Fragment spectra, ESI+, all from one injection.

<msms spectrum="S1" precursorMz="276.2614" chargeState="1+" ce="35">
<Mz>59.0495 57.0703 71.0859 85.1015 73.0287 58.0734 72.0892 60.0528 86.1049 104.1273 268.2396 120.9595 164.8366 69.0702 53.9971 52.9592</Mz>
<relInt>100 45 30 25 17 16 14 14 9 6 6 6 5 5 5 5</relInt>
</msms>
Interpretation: C16H35O3+; most likely C16H34O3 as [M+H]+. No structure assigned. The selected precursor is its M+1 isotope peak. Confidence 0.92. Eluted at 4.1 min.

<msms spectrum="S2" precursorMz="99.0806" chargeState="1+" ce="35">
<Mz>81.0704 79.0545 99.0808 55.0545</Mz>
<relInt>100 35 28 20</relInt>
<annotation>"C6H9+ (loss of H2O)" "" "C6H11O+ precursor" "C4H7+ (loss of C2H4O)"</annotation>
</msms>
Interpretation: C6H11O+; most likely C6H10O as [M+H]+. No structure assigned. Confidence 0.78. Eluted at 4.1 min.
Structure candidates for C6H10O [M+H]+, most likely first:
Cyclohexanone, O=C1CCCCC1 (0.21)
3-methylcyclopentanone, CC1CCC(=O)C1 (0.08)
4-hexen-3-one, CC=CC(=O)CC (0.07)
other (0.64)

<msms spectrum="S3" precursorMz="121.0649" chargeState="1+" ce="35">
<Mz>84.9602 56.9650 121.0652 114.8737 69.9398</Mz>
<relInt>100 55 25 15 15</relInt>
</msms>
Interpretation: Tentative composition C8H9O+. Possibly formed in the source. Much of the strong signal is not assigned to this ion. The spectrum may be mixed. Eluted at 4.1 min.

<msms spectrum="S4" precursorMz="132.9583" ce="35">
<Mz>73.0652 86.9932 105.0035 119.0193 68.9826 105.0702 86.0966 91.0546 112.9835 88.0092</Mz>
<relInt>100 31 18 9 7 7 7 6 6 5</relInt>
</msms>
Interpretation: No confident formula. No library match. The spectrum may be mixed. Eluted at 4.1 min.

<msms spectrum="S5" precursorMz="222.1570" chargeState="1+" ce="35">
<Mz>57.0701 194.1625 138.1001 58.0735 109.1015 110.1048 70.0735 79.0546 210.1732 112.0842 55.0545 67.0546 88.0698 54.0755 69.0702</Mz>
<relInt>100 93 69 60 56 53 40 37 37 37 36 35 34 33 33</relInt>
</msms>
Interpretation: Composition C14H21O2+; not identified further. The selected precursor is its M+1 isotope peak. Eluted at 4.1 min.

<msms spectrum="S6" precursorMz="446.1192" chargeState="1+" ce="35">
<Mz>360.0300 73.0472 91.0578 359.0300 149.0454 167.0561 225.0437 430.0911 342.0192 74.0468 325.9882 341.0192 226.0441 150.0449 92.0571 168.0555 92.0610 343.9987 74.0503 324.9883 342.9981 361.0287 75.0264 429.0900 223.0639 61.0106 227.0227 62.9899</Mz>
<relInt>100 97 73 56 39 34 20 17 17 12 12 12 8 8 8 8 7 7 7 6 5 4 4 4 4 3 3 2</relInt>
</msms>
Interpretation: Likely siloxane background ion. Confidence 0.95. Eluted at 4.1 min.

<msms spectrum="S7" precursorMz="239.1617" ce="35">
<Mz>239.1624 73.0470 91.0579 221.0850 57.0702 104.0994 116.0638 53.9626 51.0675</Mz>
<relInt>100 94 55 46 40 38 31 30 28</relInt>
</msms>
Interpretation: Likely siloxane background ion. A better scan would help confirm this. Confidence 0.93. The spectrum may be mixed. Eluted at 4.1 min.

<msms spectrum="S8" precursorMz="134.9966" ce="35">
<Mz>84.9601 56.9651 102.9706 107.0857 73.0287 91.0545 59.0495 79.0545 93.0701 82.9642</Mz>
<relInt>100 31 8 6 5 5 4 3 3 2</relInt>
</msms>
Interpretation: Likely inorganic or metal-containing ion. Confidence 0.80. The spectrum may be mixed. Eluted at 4.1 min.

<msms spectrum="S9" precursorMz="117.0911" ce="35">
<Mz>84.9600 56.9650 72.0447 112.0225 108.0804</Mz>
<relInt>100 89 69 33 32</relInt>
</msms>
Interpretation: C6H13O2+; most likely C6H12O2 as [M+H]+. No structure assigned. Much of the strong signal is not assigned to this ion. The spectrum may be mixed. Eluted at 4.1 min.

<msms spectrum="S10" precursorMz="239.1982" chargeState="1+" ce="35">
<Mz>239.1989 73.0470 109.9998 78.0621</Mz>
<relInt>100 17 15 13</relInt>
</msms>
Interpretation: Likely siloxane background ion. A better scan would help confirm this. Confidence 0.93. Eluted at 4.1 min.

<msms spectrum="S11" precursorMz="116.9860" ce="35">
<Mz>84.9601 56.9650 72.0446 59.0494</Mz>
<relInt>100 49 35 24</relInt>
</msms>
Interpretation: Likely inorganic or metal-containing ion. Confidence 0.80. Eluted at 4.1 min.

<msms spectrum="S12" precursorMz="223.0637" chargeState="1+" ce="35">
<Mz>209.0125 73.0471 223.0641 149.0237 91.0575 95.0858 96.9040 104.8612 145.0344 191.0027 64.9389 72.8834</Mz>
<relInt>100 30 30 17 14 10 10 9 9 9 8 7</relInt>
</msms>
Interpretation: Likely metal adduct ion. Confidence 0.55. Eluted at 4.1 min.

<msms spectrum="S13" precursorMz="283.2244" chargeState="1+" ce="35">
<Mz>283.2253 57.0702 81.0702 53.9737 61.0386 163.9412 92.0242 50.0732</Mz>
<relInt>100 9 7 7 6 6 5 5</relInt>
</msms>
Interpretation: Composition C15H32NaO3+; not identified further. Another ion of the same compound would help confirm this. Eluted at 4.1 min.

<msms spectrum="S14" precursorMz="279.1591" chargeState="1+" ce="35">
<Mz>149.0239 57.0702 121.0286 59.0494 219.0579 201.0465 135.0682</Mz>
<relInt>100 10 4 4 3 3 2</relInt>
<annotation>"C8H5O3+" "C4H9+" "C7H5O2+" "C3H7O+" "" "" ""</annotation>
</msms>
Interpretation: Likely Dibutyl phthalate, CCCCOC(=O)c1ccccc1C(=O)OCCCC or a close isomer (C16H22O4, [M+H]+). Class: Benzene and substituted derivatives. Confidence 0.82. Eluted at 4.1 min.
Structure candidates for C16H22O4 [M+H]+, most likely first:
Dibutyl phthalate, CCCCOC(=O)c1ccccc1C(=O)OCCCC (0.82)
Diisobutyl phthalate, CC(C)COC(=O)c1ccccc1C(=O)OCC(C)C (0.06)
other (0.12)

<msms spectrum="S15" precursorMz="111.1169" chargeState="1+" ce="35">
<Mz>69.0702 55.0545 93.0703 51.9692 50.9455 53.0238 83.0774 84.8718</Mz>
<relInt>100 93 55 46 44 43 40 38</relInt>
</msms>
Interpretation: Composition C8H15+; not identified further. Eluted at 4.1 min.

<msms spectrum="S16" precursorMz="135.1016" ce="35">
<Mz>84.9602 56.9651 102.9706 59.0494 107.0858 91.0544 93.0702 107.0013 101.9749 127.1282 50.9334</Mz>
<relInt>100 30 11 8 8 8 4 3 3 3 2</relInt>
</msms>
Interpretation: Tentative composition C6H15O3+. Much of the strong signal is not assigned to this ion. The spectrum may be mixed. Eluted at 4.1 min.

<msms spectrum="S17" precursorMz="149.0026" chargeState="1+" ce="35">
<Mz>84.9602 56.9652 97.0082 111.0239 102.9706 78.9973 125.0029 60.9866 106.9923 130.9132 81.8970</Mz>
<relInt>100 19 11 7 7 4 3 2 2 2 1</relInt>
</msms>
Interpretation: Likely calcium adduct ion: CaC5H5N2O+. Confidence 0.70. Eluted at 4.2 min.

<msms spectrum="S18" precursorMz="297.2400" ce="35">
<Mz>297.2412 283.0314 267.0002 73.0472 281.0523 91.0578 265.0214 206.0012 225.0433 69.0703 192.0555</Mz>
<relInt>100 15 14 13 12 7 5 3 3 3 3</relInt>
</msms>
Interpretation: Composition C16H34NaO3+; not identified further. Another ion of the same compound would help confirm this. Eluted at 4.2 min.

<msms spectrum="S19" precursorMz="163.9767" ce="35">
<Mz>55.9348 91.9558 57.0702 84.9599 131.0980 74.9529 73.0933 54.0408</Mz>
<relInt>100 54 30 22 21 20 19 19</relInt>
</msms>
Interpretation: Likely inorganic or metal-containing ion. Confidence 0.80. Eluted at 4.2 min.

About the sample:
Organism or sample type: Vibrio cholerae
Mass spectrometer: Thermo Fusion Orbitrap
Run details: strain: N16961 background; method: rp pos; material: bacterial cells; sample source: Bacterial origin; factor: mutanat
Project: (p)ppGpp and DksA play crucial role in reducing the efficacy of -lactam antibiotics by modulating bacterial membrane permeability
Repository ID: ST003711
